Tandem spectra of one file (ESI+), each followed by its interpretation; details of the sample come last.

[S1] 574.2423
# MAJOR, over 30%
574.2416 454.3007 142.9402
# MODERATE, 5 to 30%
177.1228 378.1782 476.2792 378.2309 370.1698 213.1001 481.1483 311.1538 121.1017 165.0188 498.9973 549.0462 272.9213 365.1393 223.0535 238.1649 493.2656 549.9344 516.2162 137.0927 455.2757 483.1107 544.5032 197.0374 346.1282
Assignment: By mass alone: 121.1017 C9H13+. Retention 246 s.

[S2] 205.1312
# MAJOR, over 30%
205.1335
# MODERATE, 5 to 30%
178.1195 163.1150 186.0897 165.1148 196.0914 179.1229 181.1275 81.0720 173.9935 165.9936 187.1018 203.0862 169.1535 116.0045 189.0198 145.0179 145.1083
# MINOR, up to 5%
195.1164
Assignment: Neutral losses: HCN to 178.1195, HCl to 169.1535. By mass alone: 145.1083 C5H13N4O+. Retention 255 s.

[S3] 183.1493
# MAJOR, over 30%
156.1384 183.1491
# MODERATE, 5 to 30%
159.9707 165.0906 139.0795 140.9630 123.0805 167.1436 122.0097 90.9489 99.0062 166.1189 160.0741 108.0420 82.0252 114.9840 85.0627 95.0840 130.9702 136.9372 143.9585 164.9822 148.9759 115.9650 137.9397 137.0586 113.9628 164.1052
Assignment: Likely formula C10H18N2O ([M+H]+, ion C10H19N2O+). Confidence 0.80. Retention 253 s.
Peaks: 183.1491 C10H19N2O+ precursor; 156.1384 C9H18NO+ (loss of HCN); 123.0805 C8H11O+ (loss of C2H8N2)

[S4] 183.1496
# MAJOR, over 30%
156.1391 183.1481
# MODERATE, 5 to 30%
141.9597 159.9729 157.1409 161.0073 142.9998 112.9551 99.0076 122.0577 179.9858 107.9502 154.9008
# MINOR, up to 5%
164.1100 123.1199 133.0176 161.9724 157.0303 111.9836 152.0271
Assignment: Likely formula C10H18N2O ([M+H]+, ion C10H19N2O+). A better scan would help confirm this. Confidence 0.92. Retention 259 s.
Peaks: 183.1481 C10H19N2O+ precursor; 156.1391 C9H18NO+ (loss of HCN)

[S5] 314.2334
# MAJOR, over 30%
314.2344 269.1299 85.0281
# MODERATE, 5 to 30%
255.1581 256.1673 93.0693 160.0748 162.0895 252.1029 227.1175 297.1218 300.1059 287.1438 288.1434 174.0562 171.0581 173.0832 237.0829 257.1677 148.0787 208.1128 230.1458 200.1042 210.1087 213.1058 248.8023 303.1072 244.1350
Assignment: Best ion formula, uncertain: C17H32NO4+. Retention 264 s.

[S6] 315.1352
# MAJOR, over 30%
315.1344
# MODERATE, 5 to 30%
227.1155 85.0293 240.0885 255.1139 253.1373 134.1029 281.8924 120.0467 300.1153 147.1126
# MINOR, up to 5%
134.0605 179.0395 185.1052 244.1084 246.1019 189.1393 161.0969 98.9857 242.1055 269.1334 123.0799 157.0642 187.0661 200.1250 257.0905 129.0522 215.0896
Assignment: The ion is C17H19N2O4+. A better scan would help confirm this. Retention 264 s.

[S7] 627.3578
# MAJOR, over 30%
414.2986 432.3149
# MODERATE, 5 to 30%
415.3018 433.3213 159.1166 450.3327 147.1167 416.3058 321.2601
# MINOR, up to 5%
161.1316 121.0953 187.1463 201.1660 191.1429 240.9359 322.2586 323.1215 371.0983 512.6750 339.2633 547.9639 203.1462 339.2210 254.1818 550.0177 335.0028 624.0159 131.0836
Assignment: By mass alone: 159.1166 C12H15+, 147.1167 C11H15+. Retention 258 s.

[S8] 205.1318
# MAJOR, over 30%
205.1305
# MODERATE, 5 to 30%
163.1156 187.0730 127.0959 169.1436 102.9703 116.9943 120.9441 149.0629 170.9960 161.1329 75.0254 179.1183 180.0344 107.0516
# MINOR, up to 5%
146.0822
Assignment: Best ion formula, uncertain: C10H18N2NaO+. Another ion of the same compound would help confirm this. Retention 247 s.

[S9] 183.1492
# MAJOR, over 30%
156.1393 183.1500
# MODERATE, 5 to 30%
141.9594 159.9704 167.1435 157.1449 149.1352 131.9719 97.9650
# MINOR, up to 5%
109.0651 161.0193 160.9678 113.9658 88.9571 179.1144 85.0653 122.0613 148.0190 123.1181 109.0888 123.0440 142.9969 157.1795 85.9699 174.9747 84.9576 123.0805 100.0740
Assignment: Likely formula C10H18N2O ([M+H]+, ion C10H19N2O+). A better scan would help confirm this. Confidence 0.86. Retention 254 s.
Peaks: 183.1500 C10H19N2O+ precursor; 156.1393 C9H18NO+ (loss of HCN)

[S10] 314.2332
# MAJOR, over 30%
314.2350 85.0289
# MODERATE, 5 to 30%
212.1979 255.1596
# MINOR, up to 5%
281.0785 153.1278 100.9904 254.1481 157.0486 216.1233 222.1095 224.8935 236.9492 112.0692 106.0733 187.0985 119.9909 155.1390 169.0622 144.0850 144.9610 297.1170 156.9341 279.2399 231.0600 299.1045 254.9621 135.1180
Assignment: Neutral losses: C3H9N to 255.1596. By mass alone: 153.1278 C10H17O+, 85.0289 C4H5O2+. Ranked ion formulas (unconfirmed): C17H32NO4+ 0.09. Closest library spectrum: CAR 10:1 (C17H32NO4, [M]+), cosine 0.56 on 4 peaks; too weak to name it. Retention 262 s.

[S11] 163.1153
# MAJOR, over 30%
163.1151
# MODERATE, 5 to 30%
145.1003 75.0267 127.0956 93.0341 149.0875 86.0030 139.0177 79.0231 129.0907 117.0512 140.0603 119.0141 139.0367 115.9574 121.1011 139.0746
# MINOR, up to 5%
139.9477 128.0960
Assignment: Best ion formula, uncertain: C8H19OS+. A better scan would help confirm this. Retention 249 s.

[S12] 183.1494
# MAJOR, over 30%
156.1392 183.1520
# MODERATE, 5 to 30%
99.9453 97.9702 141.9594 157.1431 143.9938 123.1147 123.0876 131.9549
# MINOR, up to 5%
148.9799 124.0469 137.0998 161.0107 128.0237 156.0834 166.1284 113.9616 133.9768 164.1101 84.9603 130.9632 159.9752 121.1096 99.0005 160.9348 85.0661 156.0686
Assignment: Neutral losses: HCN to 156.1392. By mass alone: 156.1392 C9H18NO+. Retention 257 s.

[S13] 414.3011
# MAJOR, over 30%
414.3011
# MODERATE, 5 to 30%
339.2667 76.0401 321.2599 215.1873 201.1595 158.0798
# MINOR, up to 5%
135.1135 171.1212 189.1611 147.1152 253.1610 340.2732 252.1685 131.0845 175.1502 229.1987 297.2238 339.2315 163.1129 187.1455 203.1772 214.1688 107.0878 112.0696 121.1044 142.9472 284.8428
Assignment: The ion is C26H40NO3+. Retention 247 s.

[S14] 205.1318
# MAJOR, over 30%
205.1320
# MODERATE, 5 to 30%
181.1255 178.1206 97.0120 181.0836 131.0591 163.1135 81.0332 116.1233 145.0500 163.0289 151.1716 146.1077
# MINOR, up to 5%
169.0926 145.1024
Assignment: The ion is C10H18N2NaO+. Another ion of the same compound would help confirm this. Retention 248 s.

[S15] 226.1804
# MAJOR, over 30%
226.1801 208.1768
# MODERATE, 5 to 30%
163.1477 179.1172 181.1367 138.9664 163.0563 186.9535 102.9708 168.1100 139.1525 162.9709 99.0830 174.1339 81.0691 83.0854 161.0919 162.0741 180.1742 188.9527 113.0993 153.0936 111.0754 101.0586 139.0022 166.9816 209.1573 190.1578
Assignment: Best ion formula, uncertain: C13H24NO2+. Retention 267 s.

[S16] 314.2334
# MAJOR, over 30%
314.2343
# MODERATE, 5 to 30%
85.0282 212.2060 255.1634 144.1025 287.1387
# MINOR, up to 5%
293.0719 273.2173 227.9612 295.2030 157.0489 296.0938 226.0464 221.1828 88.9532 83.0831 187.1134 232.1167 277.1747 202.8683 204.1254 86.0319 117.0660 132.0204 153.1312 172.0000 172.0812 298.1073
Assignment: Best ion formula, uncertain: C17H32NO4+. Likely class: Fatty Acyls. Confidence 0.85. Retention 263 s.
Peaks: 314.2343 C17H32NO4+ precursor; 157.0489 C7H9O4+ (loss of C10H23N); 144.1025 C7H14NO2+ (loss of C10H18O2); 85.0282 C4H5O2+

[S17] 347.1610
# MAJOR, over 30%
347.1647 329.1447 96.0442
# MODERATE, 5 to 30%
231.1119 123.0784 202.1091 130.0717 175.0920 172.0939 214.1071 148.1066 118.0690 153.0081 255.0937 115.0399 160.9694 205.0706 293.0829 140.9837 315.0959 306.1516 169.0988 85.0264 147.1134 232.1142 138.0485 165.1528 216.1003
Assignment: By mass alone: 115.0399 C5H7O3+. Retention 252 s.

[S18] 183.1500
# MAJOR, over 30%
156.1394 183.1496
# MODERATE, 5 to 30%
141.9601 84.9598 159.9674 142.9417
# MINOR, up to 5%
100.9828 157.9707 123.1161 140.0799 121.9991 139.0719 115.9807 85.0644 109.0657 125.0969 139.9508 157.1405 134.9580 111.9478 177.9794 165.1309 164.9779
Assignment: Likely formula C10H18N2O ([M+H]+, ion C10H19N2O+). A better scan would help confirm this. Confidence 0.86. Retention 255 s.
Peaks: 183.1496 C10H19N2O+ precursor; 156.1394 C9H18NO+ (loss of HCN); 123.1161 C9H15+ (loss of CH4N2O)

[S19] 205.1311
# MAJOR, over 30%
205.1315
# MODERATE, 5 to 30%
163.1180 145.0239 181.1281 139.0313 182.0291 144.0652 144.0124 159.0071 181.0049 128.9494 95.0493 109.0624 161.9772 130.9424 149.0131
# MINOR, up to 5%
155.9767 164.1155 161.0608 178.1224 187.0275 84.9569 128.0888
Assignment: Best ion formula, uncertain: C10H18N2NaO+. Another ion of the same compound would help confirm this. Retention 256 s.

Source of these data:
Organism or sample type: Homo sapiens
Instrument: maXis 4G
Preparation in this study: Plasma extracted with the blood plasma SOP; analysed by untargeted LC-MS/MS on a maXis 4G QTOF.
Material: blood plasma
Clinical group: liver cirrhosis
Study: Nobel twin study blood plasma
Tags: blood, serum, twins, NAFLD, Cirrhosis
